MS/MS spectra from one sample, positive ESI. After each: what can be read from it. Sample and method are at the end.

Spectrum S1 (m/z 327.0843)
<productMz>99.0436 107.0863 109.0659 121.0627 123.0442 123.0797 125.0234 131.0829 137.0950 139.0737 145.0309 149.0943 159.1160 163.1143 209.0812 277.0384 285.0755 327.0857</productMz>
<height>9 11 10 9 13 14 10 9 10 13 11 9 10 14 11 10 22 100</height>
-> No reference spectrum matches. No confident formula. By mass alone: 109.0659 C7H9O+, 107.0863 C8H11+. It comes off at 3.4 min.

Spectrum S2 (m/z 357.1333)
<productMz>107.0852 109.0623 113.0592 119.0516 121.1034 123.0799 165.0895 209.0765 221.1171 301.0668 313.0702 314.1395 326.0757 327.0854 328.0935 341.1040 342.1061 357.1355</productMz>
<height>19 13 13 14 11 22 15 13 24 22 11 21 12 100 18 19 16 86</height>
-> Ion formula probably C20H21O6+. Confidence 0.80. It comes off at 4.2 min.
Fragment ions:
- 107.0852 = C8H11+
- 113.0592 = C6H9O2+
- 165.0895 = C10H13O2+
- 221.1171 = C13H17O3+
- 313.0702 = C17H13O6+ (loss of C3H8)
- 327.0854 = C18H15O6+ (loss of C2H6)
- 341.1040 = C19H17O6+ (loss of CH4)
- 357.1355 = precursor

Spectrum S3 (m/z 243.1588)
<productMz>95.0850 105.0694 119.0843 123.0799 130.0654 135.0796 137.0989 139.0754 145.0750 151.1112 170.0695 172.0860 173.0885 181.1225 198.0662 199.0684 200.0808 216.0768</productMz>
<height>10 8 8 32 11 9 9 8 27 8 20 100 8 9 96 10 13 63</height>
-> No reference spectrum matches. No confident formula. By mass alone: 130.0654 C9H8N+, 95.0850 C7H11+. It comes off at 3.1 min.

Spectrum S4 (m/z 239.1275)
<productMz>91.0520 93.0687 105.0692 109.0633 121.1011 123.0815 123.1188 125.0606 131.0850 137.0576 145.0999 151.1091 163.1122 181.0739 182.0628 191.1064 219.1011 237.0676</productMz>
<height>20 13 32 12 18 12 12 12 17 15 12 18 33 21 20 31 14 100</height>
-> Ion formula probably C13H19O4+. Confidence 0.83. It comes off at 3.0 min.
Fragment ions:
- 93.0687 = C7H9+
- 105.0692 = C8H9+
- 109.0633 = C7H9O+
- 121.1011 = C9H13+
- 125.0606 = C7H9O2+
- 131.0850 = C10H11+
- 145.0999 = C11H13+ (loss of C2H6O4)
- 163.1122 = C11H15O+ (loss of C2H4O3)
- 191.1064 = C12H15O2+ (loss of CH4O2)

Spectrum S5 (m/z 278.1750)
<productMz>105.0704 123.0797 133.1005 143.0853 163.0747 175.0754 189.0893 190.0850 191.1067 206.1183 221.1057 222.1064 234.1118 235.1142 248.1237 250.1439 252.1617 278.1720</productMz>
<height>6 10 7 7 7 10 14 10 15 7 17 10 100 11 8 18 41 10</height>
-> Ion formula probably C16H24NO3+. Confidence 0.88. It comes off at 3.6 min.
Fragment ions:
- 105.0704 = C8H9+
- 133.1005 = C10H13+
- 143.0853 = C11H11+
- 163.0747 = C10H11O2+
- 175.0754 = C11H11O2+
- 189.0893 = C12H13O2+ (loss of C4H11NO)
- 190.0850 = C11H12NO2+ (loss of C5H12O)
- 191.1067 = C12H15O2+ (loss of C4H9NO)
- 206.1183 = C12H16NO2+ (loss of C4H8O)
- 234.1118 = C13H16NO3+ (loss of C3H8)
- 250.1439 = C14H20NO3+ (loss of C2H4)
- 278.1720 = precursor

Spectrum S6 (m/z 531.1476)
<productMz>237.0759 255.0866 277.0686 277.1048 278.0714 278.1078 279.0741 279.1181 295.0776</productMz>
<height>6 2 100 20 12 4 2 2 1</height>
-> Ion formula probably C24H28NaO12+. Confidence 0.75. It comes off at 3.0 min.
Fragment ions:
- 237.0759 = C12H13O5+

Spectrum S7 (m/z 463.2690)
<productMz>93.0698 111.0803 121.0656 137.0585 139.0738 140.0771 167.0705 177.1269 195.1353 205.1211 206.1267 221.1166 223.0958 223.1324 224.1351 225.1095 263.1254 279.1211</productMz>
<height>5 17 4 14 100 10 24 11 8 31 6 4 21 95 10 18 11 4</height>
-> Ion formula probably C26H39O7+. Confidence 0.59. It comes off at 2.7 min.
Fragment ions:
- 93.0698 = C7H9+
- 111.0803 = C7H11O+
- 121.0656 = C8H9O+
- 139.0738 = C8H11O2+
- 167.0705 = C9H11O3+
- 177.1269 = C12H17O+
- 205.1211 = C13H17O2+
- 221.1166 = C13H17O3+
- 223.0958 = C12H15O4+
- 223.1324 = C13H19O3+
- 263.1254 = C15H19O4+
- 279.1211 = C15H19O5+

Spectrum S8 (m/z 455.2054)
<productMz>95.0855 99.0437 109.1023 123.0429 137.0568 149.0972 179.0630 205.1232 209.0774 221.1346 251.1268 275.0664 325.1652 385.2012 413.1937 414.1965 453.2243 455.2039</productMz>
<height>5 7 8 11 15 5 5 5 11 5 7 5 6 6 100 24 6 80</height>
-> Ion formula probably C24H32NaO7+. Another ion of the same compound would help confirm this. Confidence 0.60. It comes off at 4.2 min.
Fragment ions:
- 95.0855 = C7H11+
- 99.0437 = C5H7O2+
- 109.1023 = C8H13+
- 205.1232 = C13H17O2+
- 325.1652 = C17H25O6+
- 385.2012 = C23H29O5+ (loss of CH3NaO2)
- 413.1937 = C22H30NaO6+ (loss of C2H2O)
- 455.2039 = precursor

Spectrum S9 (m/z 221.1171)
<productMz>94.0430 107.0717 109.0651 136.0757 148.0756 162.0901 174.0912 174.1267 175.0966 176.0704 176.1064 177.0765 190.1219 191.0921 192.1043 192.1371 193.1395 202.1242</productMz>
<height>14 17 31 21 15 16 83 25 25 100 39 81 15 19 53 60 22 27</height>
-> Ion formula probably C13H17O3+. The call may need more than this one scan. Much of the strong signal is not assigned to this ion. It comes off at 2.3 min.

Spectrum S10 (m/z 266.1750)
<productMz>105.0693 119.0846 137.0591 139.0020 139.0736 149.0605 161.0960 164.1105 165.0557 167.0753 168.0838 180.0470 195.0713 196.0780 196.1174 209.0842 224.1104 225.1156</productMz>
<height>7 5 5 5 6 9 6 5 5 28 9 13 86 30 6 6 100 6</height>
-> Ion formula probably C15H24NO3+. Much of the strong signal is not assigned to this ion. It comes off at 3.1 min.

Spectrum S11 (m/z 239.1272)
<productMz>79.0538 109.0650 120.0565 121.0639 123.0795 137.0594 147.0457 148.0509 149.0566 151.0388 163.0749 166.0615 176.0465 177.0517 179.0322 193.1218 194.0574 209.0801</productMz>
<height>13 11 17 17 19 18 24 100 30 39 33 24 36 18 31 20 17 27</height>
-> Ion C13H19O4+, likely [M+H]+ of C13H18O4; structure open. Confidence 0.85. It comes off at 3.8 min.
Fragment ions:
- 79.0538 = C6H7+
- 109.0650 = C7H9O+
- 121.0639 = C8H9O+
- 151.0388 = C8H7O3+ (loss of C5H12O)
- 163.0749 = C10H11O2+ (loss of C3H8O2)
- 193.1218 = C12H17O2+ (loss of CH2O2)
Ranked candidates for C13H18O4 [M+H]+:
- Allyltetramethoxybenzene, C=CCc1cc(OC)c(OC)c(OC)c1OC, p=14%
- 1-(2,4,6-trimethoxy-3,5-dimethylphenyl)ethanone, COc1c(C)c(OC)c(C(C)=O)c(OC)c1C, p=3%
- none of these, p=83%

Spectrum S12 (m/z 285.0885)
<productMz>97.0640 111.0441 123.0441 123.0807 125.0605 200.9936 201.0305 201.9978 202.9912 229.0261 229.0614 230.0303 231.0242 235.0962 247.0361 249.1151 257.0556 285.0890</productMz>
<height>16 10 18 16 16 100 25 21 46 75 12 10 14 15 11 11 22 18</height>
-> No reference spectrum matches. No confident formula. Neutral losses: C2H4 to 257.0556, C4H8 to 229.0261. By mass alone: 125.0605 C7H9O2+. It comes off at 4.2 min.

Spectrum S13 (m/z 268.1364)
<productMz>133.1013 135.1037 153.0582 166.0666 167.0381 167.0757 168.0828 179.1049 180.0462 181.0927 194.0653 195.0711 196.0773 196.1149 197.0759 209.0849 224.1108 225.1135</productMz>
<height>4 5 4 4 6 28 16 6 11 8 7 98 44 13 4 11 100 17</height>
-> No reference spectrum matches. Formula candidates: C14H22NO2S+, score 0.82. If right, neutral C14H21NO2S, [M+H]+. Assuming C14H22NO2S+: main product ions: 224.1108 C12H18NOS+, 196.1149 C11H18NS+, 180.0462 C9H10NOS+, 179.1049 C11H15O2+, 168.0828 C9H14NS+, 133.1013 C10H13+. It comes off at 3.1 min.

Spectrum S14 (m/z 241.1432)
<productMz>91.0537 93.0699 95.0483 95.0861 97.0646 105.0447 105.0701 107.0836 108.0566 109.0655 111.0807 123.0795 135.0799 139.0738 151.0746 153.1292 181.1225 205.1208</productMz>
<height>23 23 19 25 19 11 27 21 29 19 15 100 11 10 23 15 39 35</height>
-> Ion C13H21O4+, likely [M+H]+ of C13H20O4; structure open. Confidence 0.72. It comes off at 2.9 min.
Fragment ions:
- 91.0537 = C7H7+
- 93.0699 = C7H9+
- 95.0483 = C6H7O+
- 95.0861 = C7H11+
- 97.0646 = C6H9O+
- 105.0701 = C8H9+
- 109.0655 = C7H9O+
- 111.0807 = C7H11O+
- 135.0799 = C9H11O+
- 139.0738 = C8H11O2+
- 151.0746 = C9H11O2+ (loss of C4H10O2)
- 181.1225 = C11H17O2+ (loss of C2H4O2)
- 205.1208 = C13H17O2+ (loss of 2 H2O)

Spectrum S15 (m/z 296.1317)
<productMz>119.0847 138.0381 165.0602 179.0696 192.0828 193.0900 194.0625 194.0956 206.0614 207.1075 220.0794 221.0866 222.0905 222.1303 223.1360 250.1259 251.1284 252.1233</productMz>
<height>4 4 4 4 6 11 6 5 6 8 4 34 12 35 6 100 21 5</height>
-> Ion C15H22NO3S+, likely [M+H]+ of C15H21NO3S; structure open. Confidence 0.72. It comes off at 3.8 min.
Fragment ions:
- 192.0828 = C11H14NS+
- 193.0900 = C8H17O3S+
- 194.0625 = C10H12NOS+
- 206.0614 = C11H12NOS+ (loss of C4H10O2)
- 222.1303 = C13H20NS+ (loss of C2H2O3)
- 250.1259 = C14H20NOS+ (loss of CH2O2)

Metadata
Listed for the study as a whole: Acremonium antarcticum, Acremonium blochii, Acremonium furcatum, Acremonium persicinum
MS platform: impact HD
Preparation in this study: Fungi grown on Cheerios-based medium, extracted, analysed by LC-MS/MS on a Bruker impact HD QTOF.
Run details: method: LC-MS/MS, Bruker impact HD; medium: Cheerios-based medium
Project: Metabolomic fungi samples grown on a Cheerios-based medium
Tags: Metabolomic, fungi, Microbes, Cheerios
Accession: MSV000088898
